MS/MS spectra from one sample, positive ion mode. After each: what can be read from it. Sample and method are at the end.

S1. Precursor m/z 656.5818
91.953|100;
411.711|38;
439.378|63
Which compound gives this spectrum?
Composition C39H78NO6+; not identified further. RT 1060 s. Energy setting: 27.5.

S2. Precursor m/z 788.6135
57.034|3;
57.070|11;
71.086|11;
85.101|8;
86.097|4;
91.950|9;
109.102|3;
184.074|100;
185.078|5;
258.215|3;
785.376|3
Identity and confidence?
Best ion formula, uncertain: C44H87NO8P+. Estimated probability 0.67. The spectrum may be mixed. RT 1072 s. Energy setting: 27.5.
Peak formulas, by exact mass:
184.074 C5H15NO4P+
86.097 C5H12N+
85.101 C6H13+
71.086 C5H11+
57.070 C4H9+

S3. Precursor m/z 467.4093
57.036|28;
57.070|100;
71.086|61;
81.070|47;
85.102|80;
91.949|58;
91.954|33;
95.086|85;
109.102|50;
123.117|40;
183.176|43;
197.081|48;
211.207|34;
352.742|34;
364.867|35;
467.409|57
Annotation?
Best ion formula, uncertain: C29H55O4+. Class: Glycerolipids. Estimated probability 0.79. RT 1111 s. Energy setting: 27.5.
Peak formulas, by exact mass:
467.409 C29H55O4+ precursor
211.207 C14H27O+
183.176 C12H23O+
123.117 C9H15+
109.102 C8H13+
95.086 C7H11+
85.102 C6H13+
81.070 C6H9+
71.086 C5H11+
57.070 C4H9+

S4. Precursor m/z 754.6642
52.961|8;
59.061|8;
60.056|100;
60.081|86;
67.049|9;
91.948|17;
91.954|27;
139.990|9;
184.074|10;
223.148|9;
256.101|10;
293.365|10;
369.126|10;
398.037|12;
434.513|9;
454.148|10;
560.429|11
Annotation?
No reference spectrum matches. No confident formula. By mass alone: 60.081 C3H10N+, 59.061 C2H7N2+. RT 1120 s. Energy setting: 27.5.

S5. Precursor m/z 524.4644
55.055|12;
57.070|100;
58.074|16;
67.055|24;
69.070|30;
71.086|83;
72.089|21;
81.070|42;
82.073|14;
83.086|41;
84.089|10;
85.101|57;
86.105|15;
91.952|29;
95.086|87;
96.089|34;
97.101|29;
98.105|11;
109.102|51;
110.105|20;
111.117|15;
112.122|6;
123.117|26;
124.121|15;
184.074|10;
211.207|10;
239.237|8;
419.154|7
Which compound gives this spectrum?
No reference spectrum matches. Candidate ion formulas, none certain: C32H62NO4+ (69% of fragment height). By mass alone: 123.117 C9H15+, 111.117 C8H15+, 109.102 C8H13+, 97.101 C7H13+, 95.086 C7H11+, 85.101 C6H13+, 83.086 C6H11+, 81.070 C6H9+, 71.086 C5H11+, 69.070 C5H9+, 67.055 C5H7+, 57.070 C4H9+, 55.055 C4H7+. The spectrum may be mixed. RT 1122 s. Energy setting: 27.5.

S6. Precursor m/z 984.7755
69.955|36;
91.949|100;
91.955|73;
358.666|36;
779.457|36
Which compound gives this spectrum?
Best ion formula, uncertain: C58H107NNaO9+. This ion alone may not settle the call. Some main peaks are unassigned, so the spectrum may be mixed. RT 1143 s. Energy setting: 27.5.

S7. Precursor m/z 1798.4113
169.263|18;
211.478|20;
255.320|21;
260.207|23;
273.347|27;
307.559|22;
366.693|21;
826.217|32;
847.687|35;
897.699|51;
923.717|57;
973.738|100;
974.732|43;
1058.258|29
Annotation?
Best ion formula, uncertain: C118H189O12+. This ion alone may not settle the call. Some main peaks are unassigned, so the spectrum may be mixed. RT 1152 s. Energy setting: 27.5.

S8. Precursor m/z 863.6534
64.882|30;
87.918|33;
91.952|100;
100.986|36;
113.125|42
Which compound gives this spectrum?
Best ion formula, uncertain: C53H92KO6+. This ion alone may not settle the call. Some main peaks are unassigned, so the spectrum may be mixed. RT 1155 s. Energy setting: 27.5.

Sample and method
Acquired on: Thermo Q Exactive Orbitrap
Run type: pooled QC
This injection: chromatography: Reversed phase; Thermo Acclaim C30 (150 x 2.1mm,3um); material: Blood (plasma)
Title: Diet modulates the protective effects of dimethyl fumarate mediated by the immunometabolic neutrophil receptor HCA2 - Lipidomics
